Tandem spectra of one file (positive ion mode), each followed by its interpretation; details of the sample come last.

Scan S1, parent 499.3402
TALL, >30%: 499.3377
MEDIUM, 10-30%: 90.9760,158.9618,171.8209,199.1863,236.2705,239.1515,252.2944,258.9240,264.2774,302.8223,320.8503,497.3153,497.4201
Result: Ion formula probably C29H48NaO5+. This ion alone may not settle the call. Much of the strong signal is not assigned to this ion. Retention time: 570 s.

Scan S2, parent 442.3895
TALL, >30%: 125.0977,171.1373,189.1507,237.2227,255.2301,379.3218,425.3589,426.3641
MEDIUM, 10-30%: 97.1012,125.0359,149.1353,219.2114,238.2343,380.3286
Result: Ion formula probably C26H52NO4+. Retention time: 561 s.
Annotated peaks: 97.1012 C7H13+; 171.1373 C10H19O2+; 219.2114 C16H27+; 237.2227 C16H29O+; 255.2301 C16H31O2+; 379.3218 C24H43O3+ (C2H9NO lost); 425.3589 C26H49O4+ (NH3 lost)

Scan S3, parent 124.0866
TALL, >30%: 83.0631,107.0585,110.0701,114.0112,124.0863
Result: Ion formula probably C6H10N3+. Retention time: 545 s.

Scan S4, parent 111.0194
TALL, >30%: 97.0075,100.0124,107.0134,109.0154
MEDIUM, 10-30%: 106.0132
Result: Ion formula probably C2H8O3P+. A better scan would help confirm this. Much of the strong signal is not assigned to this ion. Retention time: 577 s.

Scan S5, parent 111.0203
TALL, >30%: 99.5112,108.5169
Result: Ion formula probably C2H8O3P+. A better scan would help confirm this. Much of the strong signal is not assigned to this ion. Retention time: 564 s.

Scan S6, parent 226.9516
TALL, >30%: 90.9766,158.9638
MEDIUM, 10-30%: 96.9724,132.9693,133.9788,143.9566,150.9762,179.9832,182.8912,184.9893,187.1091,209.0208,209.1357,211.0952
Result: Probably not a sample metabolite as such: salt cluster ion, C3HO4F3Na3+. A better scan would help confirm this. Retention time: 573 s.

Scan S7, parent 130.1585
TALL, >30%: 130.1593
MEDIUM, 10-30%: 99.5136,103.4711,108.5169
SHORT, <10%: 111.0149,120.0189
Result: Ion formula probably C8H20N+. A better scan would help confirm this. Retention time: 590 s.

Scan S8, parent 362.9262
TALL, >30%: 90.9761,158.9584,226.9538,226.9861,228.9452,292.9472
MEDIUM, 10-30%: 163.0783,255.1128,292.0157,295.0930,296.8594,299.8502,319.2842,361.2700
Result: Reads as inorganic or metal-containing ion. A better scan would help confirm this. Retention time: 578 s.

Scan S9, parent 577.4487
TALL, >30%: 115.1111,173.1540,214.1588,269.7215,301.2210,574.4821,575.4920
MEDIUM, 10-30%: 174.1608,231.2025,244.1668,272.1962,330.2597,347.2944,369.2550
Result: Ion formula probably C35H61O6+. A better scan would help confirm this. Much of the strong signal is not assigned to this ion. Retention time: 536 s.

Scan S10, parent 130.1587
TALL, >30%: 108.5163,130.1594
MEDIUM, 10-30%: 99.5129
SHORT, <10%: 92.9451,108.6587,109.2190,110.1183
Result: Ion formula probably C8H20N+. A better scan would help confirm this. Retention time: 565 s.

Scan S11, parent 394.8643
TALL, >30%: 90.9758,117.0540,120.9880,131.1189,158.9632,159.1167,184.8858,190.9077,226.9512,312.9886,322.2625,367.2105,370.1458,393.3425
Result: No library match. No formula scored well. Fragments with one fitting formula: 159.1167 C12H15+, 131.1189 C6H15N2O+, 117.0540 C5H9O3+. Retention time: 575 s.

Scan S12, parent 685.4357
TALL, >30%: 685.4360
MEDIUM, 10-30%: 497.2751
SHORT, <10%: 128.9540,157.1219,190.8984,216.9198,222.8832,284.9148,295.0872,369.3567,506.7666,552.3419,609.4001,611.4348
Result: Ion formula probably C42H63NaO4P+. This ion alone may not settle the call. Retention time: 549 s.

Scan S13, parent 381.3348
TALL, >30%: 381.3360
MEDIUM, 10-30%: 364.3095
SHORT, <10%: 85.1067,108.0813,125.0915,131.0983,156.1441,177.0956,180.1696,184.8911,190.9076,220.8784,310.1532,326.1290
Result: The ion is C22H46NaO3+. This ion alone may not settle the call. Retention time: 536 s.

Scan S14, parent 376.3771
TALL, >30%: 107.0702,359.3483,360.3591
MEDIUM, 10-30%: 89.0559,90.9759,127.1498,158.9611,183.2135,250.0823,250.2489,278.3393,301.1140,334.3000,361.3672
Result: Ion formula probably C22H50NO3+. A better scan would help confirm this. Retention time: 537 s.

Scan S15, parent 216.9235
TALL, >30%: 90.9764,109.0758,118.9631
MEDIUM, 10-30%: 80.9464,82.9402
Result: Probably not a sample metabolite as such: salt cluster ion, C2O2ClF3Na3+. A better scan would help confirm this. Retention time: 580 s.

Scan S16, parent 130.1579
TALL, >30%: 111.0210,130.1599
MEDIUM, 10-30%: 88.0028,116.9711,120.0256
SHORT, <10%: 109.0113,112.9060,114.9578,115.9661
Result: Ion formula probably C8H20N+. A better scan would help confirm this. Retention time: 557 s.

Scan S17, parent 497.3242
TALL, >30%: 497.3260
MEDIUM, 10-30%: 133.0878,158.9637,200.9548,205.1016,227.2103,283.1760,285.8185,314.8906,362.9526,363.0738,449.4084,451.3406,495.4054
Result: Ion formula probably C29H46NaO5+. This ion alone may not settle the call. Much of the strong signal is not assigned to this ion. Retention time: 550 s.

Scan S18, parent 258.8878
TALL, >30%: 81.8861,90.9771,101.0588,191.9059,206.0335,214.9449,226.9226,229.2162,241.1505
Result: Reads as inorganic or metal-containing ion. A better scan would help confirm this. Retention time: 568 s.

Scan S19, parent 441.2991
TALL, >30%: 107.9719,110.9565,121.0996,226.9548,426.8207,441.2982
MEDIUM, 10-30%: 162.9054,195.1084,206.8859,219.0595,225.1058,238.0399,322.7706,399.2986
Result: Ion formula probably C26H42NaO4+. This ion alone may not settle the call. Much of the strong signal is not assigned to this ion. Retention time: 542 s.

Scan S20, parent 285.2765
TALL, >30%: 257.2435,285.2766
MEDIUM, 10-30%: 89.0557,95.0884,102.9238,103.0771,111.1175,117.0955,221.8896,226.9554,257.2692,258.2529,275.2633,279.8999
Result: Ion formula probably C18H37O2+. A better scan would help confirm this. Much of the strong signal is not assigned to this ion. Retention time: 544 s.

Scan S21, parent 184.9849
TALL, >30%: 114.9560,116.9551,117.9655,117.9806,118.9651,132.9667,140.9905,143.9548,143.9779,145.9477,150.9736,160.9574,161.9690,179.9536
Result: Reads as inorganic or metal-containing ion. A better scan would help confirm this. Retention time: 576 s.

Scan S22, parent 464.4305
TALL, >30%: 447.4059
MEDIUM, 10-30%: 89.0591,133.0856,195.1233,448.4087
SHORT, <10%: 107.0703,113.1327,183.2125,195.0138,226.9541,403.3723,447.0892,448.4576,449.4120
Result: Likely formula C26H54O5 ([M+NH4]+, ion C26H58NO5+). A better scan would help confirm this. Retention time: 535 s.
Annotated peaks: 107.0703 C4H11O3+; 113.1327 C8H17+; 195.1233 C8H19O5+; 447.4059 C26H55O5+ (NH3 lost)
Ranked candidates for C26H54O5 [M+NH4]+: 2-[2-[2-(2-octadecoxyethoxy)ethoxy]ethoxy]ethanol, CCCCCCCCCCCCCCCCCCOCCOCCOCCOCCO (0.24); not listed (0.76)

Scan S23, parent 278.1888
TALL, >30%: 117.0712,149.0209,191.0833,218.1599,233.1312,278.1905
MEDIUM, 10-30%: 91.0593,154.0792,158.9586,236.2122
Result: Ion formula probably C20H24N+. A better scan would help confirm this. Retention time: 567 s.

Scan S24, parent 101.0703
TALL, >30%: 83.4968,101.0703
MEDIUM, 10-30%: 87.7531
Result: Ion formula probably C4H9N2O+. A better scan would help confirm this. Retention time: 565 s.

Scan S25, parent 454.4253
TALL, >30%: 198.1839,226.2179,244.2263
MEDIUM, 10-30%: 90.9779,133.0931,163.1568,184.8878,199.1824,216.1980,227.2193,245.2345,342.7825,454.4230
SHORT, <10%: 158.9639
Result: Ion formula probably C28H56NO3+. Retention time: 572 s.
Annotated peaks: 198.1839 C12H24NO+; 226.2179 C14H28NO+; 244.2263 C14H30NO2+; 454.4230 C28H56NO3+ precursor
Ranked candidates for C28H55NO3 [M+H]+: (14-amino-14-oxotetradecyl) tetradecanoate, CCCCCCCCCCCCCC(=O)OCCCCCCCCCCCCCC(N)=O (0.06); [(3R)-1-amino-1-oxotetradecan-3-yl] tetradecanoate, CCCCCCCCCCCCCC(=O)OC(CCCCCCCCCCC)CC(N)=O (0.06); not listed (0.88)

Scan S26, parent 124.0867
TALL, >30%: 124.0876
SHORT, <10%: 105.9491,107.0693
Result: Ion formula probably C6H10N3+. A better scan would help confirm this. Retention time: 578 s.

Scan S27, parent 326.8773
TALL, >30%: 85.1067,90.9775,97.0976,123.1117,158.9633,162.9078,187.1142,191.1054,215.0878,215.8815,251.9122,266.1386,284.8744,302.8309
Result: Reads as inorganic or metal-containing ion. A better scan would help confirm this. Retention time: 569 s.

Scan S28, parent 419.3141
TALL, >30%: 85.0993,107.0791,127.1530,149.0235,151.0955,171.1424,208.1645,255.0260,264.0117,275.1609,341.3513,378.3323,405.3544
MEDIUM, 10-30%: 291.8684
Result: Ion formula probably C26H43O4+. A better scan would help confirm this. Much of the strong signal is not assigned to this ion. Retention time: 544 s.

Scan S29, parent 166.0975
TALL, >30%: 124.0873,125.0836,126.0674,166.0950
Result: Ion formula probably C8H12N3O+. Retention time: 573 s.
Annotated peaks: 124.0873 C6H10N3+ (C2H2O lost); 126.0674 C5H8N3O+ (C3H4 lost)

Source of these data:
Organism: Homo sapiens
Mass spectrometer: maXis
Study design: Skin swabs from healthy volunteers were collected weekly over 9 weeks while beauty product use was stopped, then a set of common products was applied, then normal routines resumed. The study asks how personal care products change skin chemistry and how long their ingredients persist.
This injection: clinical group: healthy; method: C18 positive ESI, maXis Q-TOF; time: week 9; treatment: personal products resumed; material: skin swab, Face
Dataset: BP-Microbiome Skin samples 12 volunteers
